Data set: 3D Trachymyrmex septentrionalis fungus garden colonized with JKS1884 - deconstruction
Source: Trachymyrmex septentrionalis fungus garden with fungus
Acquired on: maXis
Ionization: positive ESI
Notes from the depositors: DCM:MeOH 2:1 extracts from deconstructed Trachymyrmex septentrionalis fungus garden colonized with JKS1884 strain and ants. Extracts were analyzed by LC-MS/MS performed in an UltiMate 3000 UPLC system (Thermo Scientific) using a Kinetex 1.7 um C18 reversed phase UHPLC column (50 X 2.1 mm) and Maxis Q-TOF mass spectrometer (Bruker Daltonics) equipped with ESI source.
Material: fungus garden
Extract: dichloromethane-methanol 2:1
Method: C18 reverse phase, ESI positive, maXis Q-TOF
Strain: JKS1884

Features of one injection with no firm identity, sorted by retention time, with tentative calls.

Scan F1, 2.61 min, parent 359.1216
98.0679:7 99.0599:7 190.0253:6 194.0803:7[C10H12NO3+ (loss of C6H8NNaO3)] 241.0896:9 271.1045:100[C13H16N2NaO3+ (loss of C3H4O3)] 272.1040:16[C16H16O4+•] 273.0948:12 337.2226:7 359.1212:64[C16H20N2NaO6+ precursor]
Interpretation: Likely formula C16H20N2O6 ([M+Na]+, ion C16H20N2NaO6+). Class: Carboxylic acids and derivatives. This ion alone may not settle the call.

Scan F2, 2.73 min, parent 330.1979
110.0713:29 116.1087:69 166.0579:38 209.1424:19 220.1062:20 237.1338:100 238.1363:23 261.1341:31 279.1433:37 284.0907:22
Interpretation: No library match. No formula scored well.

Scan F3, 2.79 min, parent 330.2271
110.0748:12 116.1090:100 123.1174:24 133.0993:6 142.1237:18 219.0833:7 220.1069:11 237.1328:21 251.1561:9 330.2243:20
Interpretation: Tentative composition C17H32NO5+. Some main peaks are unassigned, so the spectrum may be mixed.

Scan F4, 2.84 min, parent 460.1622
130.0530:33 171.1184:18 175.0777:18 199.1104:28 203.0709:51[C12H11O3+] 217.1207:39 221.0813:100[C12H13O4+] 245.1164:43[C15H17O3+] 249.0915:19[C17H13O2+] 277.0861:28[C18H13O3+ (loss of C2H17NO6S)]
Interpretation: Tentative composition C20H30NO9S+.

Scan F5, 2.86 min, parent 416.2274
115.0402:10 123.1171:15[C9H15+] 145.0493:33[C6H9O4+] 159.0670:12[C10H9NO+•] 202.1070:100[C9H16NO4+] 203.1094:12 216.1231:31[C10H18NO4+] 221.0816:8[C12H13O4+ (loss of C8H21NO4)] 248.1140:12[C10H18NO6+ (loss of C10H16O2)] 258.0860:41
Interpretation: Likely formula C20H33NO8 ([M+H]+, ion C20H34NO8+). A better scan would help confirm this.

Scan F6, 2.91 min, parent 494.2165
133.1031:25 144.0097:15 151.1148:18 162.0223:100[C5H8NO3S+] 169.1238:29 213.1241:25[C10H17N2O3+] 227.1093:17[C12H19O2S+] 245.1199:33[C12H21O3S+] 348.1422:17 419.1837:21[C18H31N2O7S+ (loss of C2H5NO2)]
Interpretation: Likely formula C20H35N3O9S ([M+H]+, ion C20H36N3O9S+). Class: Carboxylic acids and derivatives.
Structure candidates for C20H35N3O9S [M+H]+, most likely first: 18% NC(CCC(=O)NC(CSC(CCCCCCCO)CC(=O)O)C(=O)NCC(=O)O)C(=O)O (in silico); 82% something else

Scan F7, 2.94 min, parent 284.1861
102.0945:10 123.1192:9 145.0525:21[C9H7NO+•] 162.0774:8 187.0683:6 202.1070:100[C9H16NO4+ (loss of C6H10)] 203.1112:19 228.1215:11 243.1516:10 284.1832:8[C15H26NO4+ precursor]
Interpretation: Tentative composition C15H26NO4+. A better scan would help confirm this.

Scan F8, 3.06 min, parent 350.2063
102.0920:7[C5H12NO+] 123.1193:14 143.0952:11 145.0507:31 159.0638:17 162.0772:8 202.1078:100[C9H16NO4+ (loss of C9H12N2)] 203.1101:17 216.1227:35[C10H18NO4+ (loss of C8H10N2)] 324.2172:9
Interpretation: Tentative composition C18H28N3O4+. A better scan would help confirm this.

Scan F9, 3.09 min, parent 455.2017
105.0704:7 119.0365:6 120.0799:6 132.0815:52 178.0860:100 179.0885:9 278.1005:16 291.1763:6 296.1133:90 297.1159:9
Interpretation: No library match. No formula scored well. Low-mass fragments fit 132.0815 C9H10N+, 120.0799 C8H10N+, 105.0704 C8H9+.

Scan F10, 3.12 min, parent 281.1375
129.0707:27[C10H9+ (loss of C5H12O5)] 131.0862:39[C10H11+ (loss of C5H10O5)] 143.0860:33[C11H11+ (loss of C4H10O5)] 147.0822:27 171.1176:31[C13H15+ (loss of C2H6O5)] 175.0767:100 199.1120:55[C14H15O+ (loss of CH6O4)] 203.0711:68[C12H11O3+ (loss of C3H10O2)] 217.1217:28[C14H17O2+ (loss of CH2O2 + H2O)] 221.0806:77[C12H13O4+ (loss of C3H8O)]
Interpretation: Likely formula C15H20O5 ([M+H]+, ion C15H21O5+). Class: Prenol lipids.
Structure candidates for C15H20O5 [M+H]+, most likely first: 16% Koningic acid, CC(C)C1CCC2(CO2)C2C(=O)OCC(C(=O)O)=CC12; 12% CC(C)C1CCC2=C(C(=O)OC2)C1C=C(CO)C(=O)O; 72% something else

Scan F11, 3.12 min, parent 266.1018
123.0446:7[C7H7O2+ (loss of C6H9NO3)] 159.0772:3 166.0513:33 167.0516:4 178.0504:20[C9H8NO3+ (loss of C4H8O2)] 179.0542:4 220.0971:100[C12H14NO3+ (loss of CH2O2)] 221.1002:17
Interpretation: Composition C13H16NO5+; not identified further. A better scan would help confirm this.

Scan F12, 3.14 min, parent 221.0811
129.0676:20 131.0864:29[C10H11+ (loss of C2H2O4)] 132.0916:13 147.0835:27 149.0956:14[C10H13O+ (loss of C2O3)] 157.0659:13 175.0755:100[C11H11O2+ (loss of CH2O2)] 176.0765:20 177.0896:22 203.0692:22[C12H11O3+ (loss of H2O)]
Interpretation: Tentative composition C12H13O4+.

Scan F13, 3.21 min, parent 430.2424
102.0944:6 114.1310:6 115.0393:12[C5H7O3+] 123.1181:7 159.0671:25[C10H9NO+•] 216.1223:100[C10H18NO4+] 217.1270:13 268.0981:27 269.0983:7 430.2471:8[C21H36NO8+ precursor]
Interpretation: Tentatively COC(=O)CCC(=O)OCCN1C(C)(C)CC(OC(=O)CCC(=O)OC)CC1(C)C (C21H35NO8, [M+H]+).
Structure candidates for C21H35NO8 [M+H]+, most likely first: 66% COC(=O)CCC(=O)OCCN1C(C)(C)CC(OC(=O)CCC(=O)OC)CC1(C)C; 34% something else

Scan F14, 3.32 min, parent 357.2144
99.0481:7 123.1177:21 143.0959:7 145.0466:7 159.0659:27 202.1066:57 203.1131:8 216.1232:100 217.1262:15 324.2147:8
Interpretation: Likely magnesium adduct ion: MgC17H34N2O2Cl+.

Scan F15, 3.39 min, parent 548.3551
114.1293:54 120.0806:23[C8H10N+] 175.1195:37[C6H15N4O2+] 185.1058:23 234.1716:18[C12H20N5+] 288.2026:29[C12H26N5O3+] 293.1270:100 294.1282:18 374.2403:43[C16H32N5O5+ (loss of C11H14N2)] 548.3546:66[C27H46N7O5+ precursor]
Interpretation: Tentative composition C27H46N7O5+.

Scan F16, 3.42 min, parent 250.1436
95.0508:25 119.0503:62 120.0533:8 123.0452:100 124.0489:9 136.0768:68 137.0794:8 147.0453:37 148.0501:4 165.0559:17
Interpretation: Composition C14H20NO3+; not identified further. A better scan would help confirm this.

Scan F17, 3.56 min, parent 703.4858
114.1288:54 185.1037:8[C7H13N4O2+] 261.1930:8[C11H25N4O3+] 289.1900:21[C17H25N2O2+] 302.2202:7 402.2748:41[C23H36N3O3+] 403.2771:8 529.3747:23[C30H49N4O4+ (loss of C6H14N4O2)] 530.3807:7 703.4864:100[C36H63N8O6+ precursor]
Interpretation: Tentative composition C36H63N8O6+.
Structure candidates for C36H62N8O6 [M+H]+, most likely first: 17% CCC(C)C(C(=O)NC(CCCN=C(N)N)C(=O)O)N(C)C(=O)C(CC(C)C)NC(=O)C(Cc1ccccc1)NC(=O)C(CC(C)C)N(C)C; 83% something else

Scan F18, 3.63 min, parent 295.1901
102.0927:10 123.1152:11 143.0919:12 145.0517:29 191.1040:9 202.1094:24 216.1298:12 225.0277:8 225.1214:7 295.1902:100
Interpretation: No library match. No formula scored well.

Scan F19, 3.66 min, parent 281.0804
131.0862:10 151.0374:14 165.0183:12[C8H5O4+ (loss of C9H8)] 175.0448:13 178.0512:12 179.0510:15 183.0793:12 238.0652:16 239.0705:100[C15H11O3+ (loss of C2H2O)] 240.0762:17
Interpretation: Tentative composition C17H13O4+.

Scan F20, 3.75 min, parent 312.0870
103.0563:10 120.0820:37 164.0350:14[C8H6NO3+ (loss of C9H8O2)] 165.0183:58[C8H5O4+ (loss of C9H9NO)] 166.0220:9 166.0510:8 220.0796:11 264.0675:11 266.0809:100[C16H12NO3+ (loss of CH2O2)] 267.0876:20[C16H13NO3+•]
Interpretation: Tentative composition C17H14NO5+. A better scan would help confirm this.

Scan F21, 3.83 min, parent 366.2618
100.1127:35[C6H14N+] 114.1277:21[C7H16N+] 120.0798:18[C8H10N+] 128.1441:100[C8H18N+] 175.1189:53 202.1036:9 247.1799:18 283.1656:10 302.2215:25 331.1927:9
Interpretation: Tentative composition C21H36NO4+. A better scan would help confirm this.

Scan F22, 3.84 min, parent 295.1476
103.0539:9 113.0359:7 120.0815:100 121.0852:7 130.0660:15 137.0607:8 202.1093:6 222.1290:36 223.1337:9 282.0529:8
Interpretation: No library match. No formula scored well. Low-mass fragments fit 120.0815 C8H10N+, 103.0539 C8H7+. Often a marker: 120.0815 (phenylalanine immonium); isomers are possible.

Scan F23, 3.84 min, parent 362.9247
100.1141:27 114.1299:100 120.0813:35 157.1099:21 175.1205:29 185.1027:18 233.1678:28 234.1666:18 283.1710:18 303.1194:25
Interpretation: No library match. No formula scored well. Low-mass fragments fit 120.0813 C8H10N+. Often a marker: 120.0813 (phenylalanine immonium); isomers are possible.

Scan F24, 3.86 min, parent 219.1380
105.0720:45 117.0706:33[C9H9+ (loss of C5H10O2)] 119.0861:27[C9H11+ (loss of C5H8O2)] 129.0697:24[C10H9+ (loss of C4H10O2)] 131.0860:100[C10H11+ (loss of C4H8O2)] 133.1023:30 135.0450:38[C8H7O2+ (loss of C6H12)] 143.0862:24[C11H11+ (loss of C3H8O2)] 145.1028:41 173.1331:35[C13H17+ (loss of CH2O2)]
Interpretation: Likely formula C14H18O2 ([M+H]+, ion C14H19O2+).

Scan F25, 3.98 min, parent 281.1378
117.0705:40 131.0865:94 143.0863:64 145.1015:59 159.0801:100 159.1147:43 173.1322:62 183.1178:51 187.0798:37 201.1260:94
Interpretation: Composition C15H21O5+; not identified further. A better scan would help confirm this.

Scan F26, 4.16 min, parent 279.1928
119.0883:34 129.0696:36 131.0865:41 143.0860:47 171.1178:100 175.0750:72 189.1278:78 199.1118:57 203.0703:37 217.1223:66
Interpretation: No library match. No formula scored well.

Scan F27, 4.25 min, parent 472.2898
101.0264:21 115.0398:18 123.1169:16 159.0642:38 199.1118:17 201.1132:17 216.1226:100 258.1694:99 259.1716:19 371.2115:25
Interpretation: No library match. No formula scored well. Low-mass fragments fit 123.1169 C9H15+, 115.0398 C5H7O3+.

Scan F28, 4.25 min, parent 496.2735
114.1297:67 126.0253:33 199.1116:29[C14H15O+] 217.1227:32[C14H17O2+] 221.0825:51[C15H11NO+•] 293.1040:73[C12H21O6S+] 311.1170:84[C15H21NO4S+•] 337.0948:47 355.1076:100[C16H21NO6S+•] 373.1193:31
Interpretation: Composition C26H42NO6S+; not identified further. A better scan would help confirm this.

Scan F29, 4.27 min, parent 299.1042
129.0694:42[C10H9+ (loss of C5H11ClO4)] 131.0854:32[C10H11+ (loss of C5H9ClO4)] 143.0860:49[C11H11+ (loss of C4H9ClO4)] 145.1024:32 157.0971:35 171.1173:100[C13H15+ (loss of C2H5ClO4)] 199.1108:42[C14H15O+ (loss of CH5ClO3)] 207.0946:32[C13H16Cl+ (loss of C2H4O4)] 217.1217:38[C14H17O2+ (loss of CH3ClO2)] 259.0596:31
Interpretation: Tentative composition C15H20ClO4+.
Structure candidates, most likely first: 29% Heptelidic acid chlorohydrin, CC(C)C1CCC(O)(CCl)C2C(=O)OCC(C(=O)O)=CC12 as [M+H-H2O]+; 3% CC(C)C1CC=C(CCl)C2C(=O)OCC(C(=O)O)=CC21 as [M+H]+ (in silico); 68% something else

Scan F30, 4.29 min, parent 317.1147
129.0707:69[C10H9+ (loss of C5H13ClO5)] 131.0865:64[C10H11+ (loss of C5H11ClO5)] 143.0857:49[C11H11+ (loss of C4H11ClO5)] 156.0941:31[C12H12+•] 171.1176:100[C13H15+ (loss of C2H7ClO5)] 195.0581:29[C11H12ClO+ (loss of C4H10O4)] 199.1108:34[C14H15O+ (loss of CH7ClO4)] 207.0939:50[C13H16Cl+ (loss of C2H6O5)] 217.1233:39[C14H17O2+ (loss of CH5ClO3)] 235.0899:29
Interpretation: Tentatively Heptelidic acid chlorohydrin, CC(C)C1CCC(O)(CCl)C2C(=O)OCC(C(=O)O)=CC12 (C15H21ClO5, [M+H]+). Class: Prenol lipids.
Structure candidates for C15H21ClO5 [M+H]+, most likely first: 61% Heptelidic acid chlorohydrin, CC(C)C1CCC(O)(CCl)C2C(=O)OCC(C(=O)O)=CC12; 6% Rhinomilisin I, CC(C(=O)O)C1CCC(O)(CCl)C2CCC(C(=O)O)=CC12; 33% something else

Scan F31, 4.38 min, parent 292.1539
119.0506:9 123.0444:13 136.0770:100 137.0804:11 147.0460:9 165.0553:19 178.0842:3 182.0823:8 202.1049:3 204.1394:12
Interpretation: Tentative composition C16H22NO4+. A better scan would help confirm this.

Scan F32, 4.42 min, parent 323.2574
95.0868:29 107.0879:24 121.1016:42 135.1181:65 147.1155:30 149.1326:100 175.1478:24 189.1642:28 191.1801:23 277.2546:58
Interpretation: Likely formula C20H34O3 ([M+H]+, ion C20H35O3+).

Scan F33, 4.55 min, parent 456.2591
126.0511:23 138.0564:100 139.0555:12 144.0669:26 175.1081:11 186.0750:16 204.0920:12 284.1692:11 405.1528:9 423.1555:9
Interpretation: Composition C23H38NO8+; not identified further. A better scan would help confirm this.

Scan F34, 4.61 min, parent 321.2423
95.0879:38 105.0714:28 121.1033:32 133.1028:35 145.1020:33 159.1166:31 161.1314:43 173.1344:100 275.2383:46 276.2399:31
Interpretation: Composition C20H33O3+; not identified further. A better scan would help confirm this. Some main peaks are unassigned, so the spectrum may be mixed.
